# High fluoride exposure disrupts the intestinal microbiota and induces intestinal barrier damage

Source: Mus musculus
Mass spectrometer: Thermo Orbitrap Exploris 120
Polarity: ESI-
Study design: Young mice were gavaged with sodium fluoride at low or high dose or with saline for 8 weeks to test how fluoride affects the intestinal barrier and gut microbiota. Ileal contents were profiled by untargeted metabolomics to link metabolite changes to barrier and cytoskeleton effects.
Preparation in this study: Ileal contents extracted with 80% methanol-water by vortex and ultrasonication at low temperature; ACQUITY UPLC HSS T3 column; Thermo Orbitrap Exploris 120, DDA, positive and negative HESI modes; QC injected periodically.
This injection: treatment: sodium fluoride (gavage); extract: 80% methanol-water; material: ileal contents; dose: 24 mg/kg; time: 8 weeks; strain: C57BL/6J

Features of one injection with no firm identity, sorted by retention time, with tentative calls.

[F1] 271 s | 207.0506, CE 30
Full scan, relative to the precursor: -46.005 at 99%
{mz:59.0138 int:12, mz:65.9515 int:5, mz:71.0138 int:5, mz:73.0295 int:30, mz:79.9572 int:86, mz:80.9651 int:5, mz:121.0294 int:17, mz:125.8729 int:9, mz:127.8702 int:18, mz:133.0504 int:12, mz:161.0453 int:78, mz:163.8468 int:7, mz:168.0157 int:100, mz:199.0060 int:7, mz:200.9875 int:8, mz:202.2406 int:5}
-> The ion is C7H11O7-. Some main peaks are unassigned, so the spectrum may be mixed.

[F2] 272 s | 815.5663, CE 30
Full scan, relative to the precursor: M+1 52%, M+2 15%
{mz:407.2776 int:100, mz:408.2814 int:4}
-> The ion is C48H79O10-.

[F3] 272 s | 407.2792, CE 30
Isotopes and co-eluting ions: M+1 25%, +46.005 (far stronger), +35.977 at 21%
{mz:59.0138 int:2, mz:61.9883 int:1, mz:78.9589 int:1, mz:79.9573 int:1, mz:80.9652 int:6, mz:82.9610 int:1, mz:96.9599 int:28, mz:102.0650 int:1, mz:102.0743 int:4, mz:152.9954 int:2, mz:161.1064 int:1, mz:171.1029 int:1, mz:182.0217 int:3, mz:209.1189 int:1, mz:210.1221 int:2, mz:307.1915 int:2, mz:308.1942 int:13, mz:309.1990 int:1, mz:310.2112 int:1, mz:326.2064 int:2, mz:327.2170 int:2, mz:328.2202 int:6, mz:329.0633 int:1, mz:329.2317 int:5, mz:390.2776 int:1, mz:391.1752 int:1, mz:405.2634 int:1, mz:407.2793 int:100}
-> The ion is C24H39O5-. This scan alone may not settle the call.

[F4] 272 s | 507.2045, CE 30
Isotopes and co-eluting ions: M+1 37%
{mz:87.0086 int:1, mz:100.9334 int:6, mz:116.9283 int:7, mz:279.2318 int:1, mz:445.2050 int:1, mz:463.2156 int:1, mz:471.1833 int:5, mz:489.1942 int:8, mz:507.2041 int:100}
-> Neutral losses: H2O to 489.1942, 2 H2O to 471.1833. By mass alone: 87.0086 C3H3O3-.

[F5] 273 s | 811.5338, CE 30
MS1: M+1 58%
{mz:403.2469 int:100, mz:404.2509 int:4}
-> The ion is C48H75O10-. This scan alone may not settle the call.

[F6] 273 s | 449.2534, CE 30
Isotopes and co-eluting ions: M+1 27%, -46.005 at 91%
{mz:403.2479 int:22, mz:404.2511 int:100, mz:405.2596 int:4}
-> The ion is C25H37O7-. Some main peaks are unassigned, so the spectrum may be mixed.

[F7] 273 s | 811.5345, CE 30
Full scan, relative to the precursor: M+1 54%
{mz:403.2477 int:75 [C24H35O5-], mz:404.2507 int:100 [C31H32-•], mz:405.2561 int:60, mz:406.2610 int:2, mz:407.2787 int:9 [C24H39O5-]}
-> Best ion formula, uncertain: C48H75O10-. Class: Steroids and steroid derivatives.
Candidates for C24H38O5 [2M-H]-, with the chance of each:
- 7-Ketodeoxycholic acid, CC(CCC(=O)O)C1CCC2C3C(=O)CC4CC(O)CCC4(C)C3CC(O)C12C 0.27
- 3alpha,6beta,7beta-Trihydroxy-5beta-chol-22-en-24-oic Acid, CC(C=CC(=O)O)C1CCC2C3C(O)C(O)C4CC(O)CCC4(C)C3CCC12C 0.08
- other 0.65

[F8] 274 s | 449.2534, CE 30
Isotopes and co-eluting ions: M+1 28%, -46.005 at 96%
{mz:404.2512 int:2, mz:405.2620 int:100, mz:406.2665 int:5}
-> The ion is C25H37O7-.

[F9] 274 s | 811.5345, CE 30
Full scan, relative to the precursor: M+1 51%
{mz:403.2479 int:66 [C24H35O5-], mz:404.2511 int:87 [C31H32-•], mz:405.2598 int:100, mz:406.2650 int:4, mz:407.2788 int:24 [C24H39O5-], mz:408.2823 int:3}
-> Best ion formula, uncertain: C48H75O10-. Class: Steroids and steroid derivatives.

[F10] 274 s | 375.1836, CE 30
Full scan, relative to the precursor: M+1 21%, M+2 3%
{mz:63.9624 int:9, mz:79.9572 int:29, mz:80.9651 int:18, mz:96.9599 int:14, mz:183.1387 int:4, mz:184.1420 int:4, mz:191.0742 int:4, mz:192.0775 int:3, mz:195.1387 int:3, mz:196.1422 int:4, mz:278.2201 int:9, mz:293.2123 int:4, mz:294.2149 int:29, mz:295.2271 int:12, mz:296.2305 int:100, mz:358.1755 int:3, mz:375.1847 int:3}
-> Best ion formula, uncertain: C18H31O6S-. Another ion of the same compound would help confirm this. Some main peaks are unassigned, so the spectrum may be mixed.

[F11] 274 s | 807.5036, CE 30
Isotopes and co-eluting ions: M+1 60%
{mz:403.2476 int:100 [C24H35O5-], mz:404.2512 int:44, mz:405.2589 int:35 [C31H33-], mz:406.2637 int:2}
-> Best ion formula, uncertain: C48H71O10-.

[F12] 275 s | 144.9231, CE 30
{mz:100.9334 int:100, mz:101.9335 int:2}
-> Likely inorganic or metal-containing ion. This scan alone may not settle the call.

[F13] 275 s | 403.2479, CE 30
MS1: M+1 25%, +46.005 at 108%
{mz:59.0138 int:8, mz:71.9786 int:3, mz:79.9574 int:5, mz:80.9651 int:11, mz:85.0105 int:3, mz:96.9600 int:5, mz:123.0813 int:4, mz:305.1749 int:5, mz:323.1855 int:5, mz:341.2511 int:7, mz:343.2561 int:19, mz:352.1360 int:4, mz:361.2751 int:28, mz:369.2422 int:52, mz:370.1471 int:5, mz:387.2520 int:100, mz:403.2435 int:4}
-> The ion is C24H35O5-. Another ion of the same compound would help confirm this.

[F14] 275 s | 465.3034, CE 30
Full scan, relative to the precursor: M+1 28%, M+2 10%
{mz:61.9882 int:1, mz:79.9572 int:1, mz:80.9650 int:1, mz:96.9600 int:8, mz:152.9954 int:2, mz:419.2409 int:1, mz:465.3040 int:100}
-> Best ion formula, uncertain: C26H42NO6-. What was isolated is the M+1 isotope of that ion.

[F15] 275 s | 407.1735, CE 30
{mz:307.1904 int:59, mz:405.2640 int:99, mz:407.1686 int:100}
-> Best ion formula, uncertain: C18H31O8S-. This scan alone may not settle the call. The spectrum may be mixed.
